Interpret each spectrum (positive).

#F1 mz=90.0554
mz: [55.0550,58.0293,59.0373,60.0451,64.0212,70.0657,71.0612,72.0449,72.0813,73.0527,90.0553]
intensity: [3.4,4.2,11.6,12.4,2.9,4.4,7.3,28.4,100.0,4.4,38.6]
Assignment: Precursor loses H2O to 72.0449, CH2O to 60.0451. Main product ions: 72.0449 C3H6NO+, 60.0451 C2H6NO+, 58.0293 C2H4NO+. Ion formula probably C3H8NO2+. tR 591 s.

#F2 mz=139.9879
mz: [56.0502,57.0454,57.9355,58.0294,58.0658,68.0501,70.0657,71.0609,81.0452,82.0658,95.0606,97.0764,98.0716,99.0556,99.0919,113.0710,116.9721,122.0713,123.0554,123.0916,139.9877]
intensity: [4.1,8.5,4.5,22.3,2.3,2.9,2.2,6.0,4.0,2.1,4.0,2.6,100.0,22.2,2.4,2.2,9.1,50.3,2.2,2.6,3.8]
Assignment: No formula scored well. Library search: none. tR 592 s.

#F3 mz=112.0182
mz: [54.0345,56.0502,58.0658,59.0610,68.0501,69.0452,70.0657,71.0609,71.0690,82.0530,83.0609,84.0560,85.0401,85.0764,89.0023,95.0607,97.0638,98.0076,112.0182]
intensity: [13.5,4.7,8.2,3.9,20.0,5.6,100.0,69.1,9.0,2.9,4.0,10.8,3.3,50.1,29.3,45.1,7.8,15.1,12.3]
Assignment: No formula scored well. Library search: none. tR 594 s.

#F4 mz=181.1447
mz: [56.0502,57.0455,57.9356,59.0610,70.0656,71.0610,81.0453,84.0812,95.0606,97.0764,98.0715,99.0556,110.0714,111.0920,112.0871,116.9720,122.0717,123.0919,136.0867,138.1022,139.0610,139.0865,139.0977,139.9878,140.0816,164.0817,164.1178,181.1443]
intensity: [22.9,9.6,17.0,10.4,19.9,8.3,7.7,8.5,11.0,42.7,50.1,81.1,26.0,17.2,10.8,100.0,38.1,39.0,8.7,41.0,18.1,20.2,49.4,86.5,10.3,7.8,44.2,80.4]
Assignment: Precursor loses NH3 to 164.1178, C3H6 to 139.0977, C3H9N to 122.0717. Ion formula probably C9H17N4+. Estimated probability 0.68. tR 596 s.

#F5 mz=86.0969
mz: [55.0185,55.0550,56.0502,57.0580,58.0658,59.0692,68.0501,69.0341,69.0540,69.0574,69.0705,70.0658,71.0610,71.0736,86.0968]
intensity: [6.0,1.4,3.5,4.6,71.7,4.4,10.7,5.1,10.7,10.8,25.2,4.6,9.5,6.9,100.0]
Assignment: Precursor loses NH3 to 69.0705, C2H4 to 58.0658. C5H12N+; most likely C5H11N as [M+H]+. No structure assigned. Likely class: Organonitrogen compounds. Estimated probability 0.78. tR 596 s.
Candidates for C5H11N [M+H]+, with the chance of each: pentan-3-imine, CCC(=N)CC (0.06) | pentan-2-imine, CCCC(C)=N (0.04) | other (0.90)

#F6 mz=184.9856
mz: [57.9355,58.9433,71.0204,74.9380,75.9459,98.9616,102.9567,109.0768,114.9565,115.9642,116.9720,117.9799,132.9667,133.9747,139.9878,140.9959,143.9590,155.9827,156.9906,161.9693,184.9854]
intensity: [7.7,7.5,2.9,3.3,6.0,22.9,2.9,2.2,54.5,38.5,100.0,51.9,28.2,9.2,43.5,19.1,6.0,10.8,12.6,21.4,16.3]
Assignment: Reads as inorganic or metal-containing ion. Estimated probability 0.80. tR 596 s.

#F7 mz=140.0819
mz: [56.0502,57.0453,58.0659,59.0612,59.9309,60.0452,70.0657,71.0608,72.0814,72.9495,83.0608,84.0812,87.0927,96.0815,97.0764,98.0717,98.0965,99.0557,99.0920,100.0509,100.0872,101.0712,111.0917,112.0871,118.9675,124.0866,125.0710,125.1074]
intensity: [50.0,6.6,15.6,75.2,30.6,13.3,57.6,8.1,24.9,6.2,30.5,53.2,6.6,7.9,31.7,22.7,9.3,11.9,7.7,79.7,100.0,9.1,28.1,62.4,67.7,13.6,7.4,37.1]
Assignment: Precursor loses CO to 112.0871, C2H2O to 98.0717, HNCO to 97.0764. Peaks explained: 100.0509 C3H6N3O+, 59.0612 C2H7N2+. Ion formula probably C6H10N3O+. Estimated probability 0.81. tR 596 s.

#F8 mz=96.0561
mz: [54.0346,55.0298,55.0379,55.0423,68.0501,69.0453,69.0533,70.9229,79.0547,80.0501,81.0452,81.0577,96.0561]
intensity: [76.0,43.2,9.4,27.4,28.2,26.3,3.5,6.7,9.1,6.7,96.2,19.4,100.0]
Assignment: Precursor loses HCN to 69.0453. Ion formula probably C4H6N3+. Estimated probability 0.70. tR 597 s.
Candidates for C4H5N3 [M+H]+, with the chance of each: 2-aminopyrimidine, Nc1ncccn1 (0.14) | other (0.86)

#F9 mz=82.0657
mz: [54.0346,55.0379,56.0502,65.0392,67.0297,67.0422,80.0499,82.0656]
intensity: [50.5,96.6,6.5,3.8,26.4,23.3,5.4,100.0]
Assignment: Precursor loses C2H4 to 54.0346. Peaks explained: 56.0502 C3H6N+, 54.0346 C3H4N+. C5H8N+; most likely C5H7N as [M+H]+. No structure assigned. tR 598 s.

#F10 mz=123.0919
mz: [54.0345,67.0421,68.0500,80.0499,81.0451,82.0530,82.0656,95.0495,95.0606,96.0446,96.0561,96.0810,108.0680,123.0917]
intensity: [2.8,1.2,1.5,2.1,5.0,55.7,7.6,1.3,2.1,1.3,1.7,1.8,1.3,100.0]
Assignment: Fragment formulas: 82.0656 C5H8N+, 81.0451 C4H5N2+. C7H11N2+; most likely C7H10N2 as [M+H]+. No structure assigned. Estimated probability 0.81. tR 600 s.
Candidates for C7H10N2 [M+H]+, with the chance of each: N-prop-2-enyl-1H-pyrrol-2-amine, C=CCNc1ccc[nH]1 (0.26) | N-prop-2-enyl-1H-pyrrol-3-amine, C=CCNc1cc[nH]c1 (0.11) | N-prop-2-enylpyrrol-1-amine, C=CCNn1cccc1 (0.04) | other (0.59)

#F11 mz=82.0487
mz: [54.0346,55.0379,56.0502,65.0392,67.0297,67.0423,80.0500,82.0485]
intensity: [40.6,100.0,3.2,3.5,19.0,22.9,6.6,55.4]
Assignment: Precursor loses HCN to 55.0379. No formula scored well. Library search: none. tR 601 s.

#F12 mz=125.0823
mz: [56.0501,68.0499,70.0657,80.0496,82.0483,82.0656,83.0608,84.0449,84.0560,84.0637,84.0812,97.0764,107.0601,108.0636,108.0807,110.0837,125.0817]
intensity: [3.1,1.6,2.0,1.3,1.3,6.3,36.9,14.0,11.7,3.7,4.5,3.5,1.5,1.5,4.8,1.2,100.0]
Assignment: Small ions: 108.0807 C7H10N+, 97.0764 C5H9N2+, 84.0812 C5H10N+, 84.0449 C4H6NO+, 83.0608 C4H7N2+, 82.0656 C5H8N+, 70.0657 C4H8N+, 56.0501 C3H6N+. Commonly read as 84.0449 (glutamate or glutamine fragment), though other structures fit. No formula scored well. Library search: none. tR 603 s.

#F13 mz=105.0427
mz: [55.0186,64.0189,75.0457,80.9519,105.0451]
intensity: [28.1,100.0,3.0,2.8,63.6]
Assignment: Ion formula probably C6H5N2+. Estimated probability 0.80. tR 604 s.

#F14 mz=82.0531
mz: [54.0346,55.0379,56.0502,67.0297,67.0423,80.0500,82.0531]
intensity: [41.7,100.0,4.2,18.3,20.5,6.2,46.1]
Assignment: Small ions: 67.0297 C3H3N2+, 54.0346 C3H4N+. No formula scored well. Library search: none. tR 604 s.

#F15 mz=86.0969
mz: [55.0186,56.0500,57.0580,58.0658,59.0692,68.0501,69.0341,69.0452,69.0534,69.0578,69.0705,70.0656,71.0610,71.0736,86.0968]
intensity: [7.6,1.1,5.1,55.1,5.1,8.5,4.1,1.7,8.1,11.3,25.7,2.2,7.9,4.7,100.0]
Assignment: Precursor loses NH3 to 69.0705, C2H4 to 58.0658. Main product ions: 70.0656 C4H8N+, 69.0705 C5H9+, 58.0658 C3H8N+. C5H12N+; most likely C5H11N as [M+H]+. No structure assigned. Estimated probability 0.78. tR 606 s.
Candidates for C5H11N [M+H]+, with the chance of each: pentan-3-imine, CCC(=N)CC (0.06) | pentan-2-imine, CCCC(C)=N (0.04) | other (0.90)

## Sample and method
MS platform: Q Exactive Plus
Preparation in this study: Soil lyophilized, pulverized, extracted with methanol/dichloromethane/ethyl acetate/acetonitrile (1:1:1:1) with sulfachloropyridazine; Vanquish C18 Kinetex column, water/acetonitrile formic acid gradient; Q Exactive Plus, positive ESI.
Material: backyard soil
State: MO
Extract: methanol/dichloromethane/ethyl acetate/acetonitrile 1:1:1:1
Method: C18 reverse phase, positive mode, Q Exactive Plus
Setting: city: Blue Springs
Title: Universtiy of Oklahoma USA soils 2019
Keywords: soil, citizen science
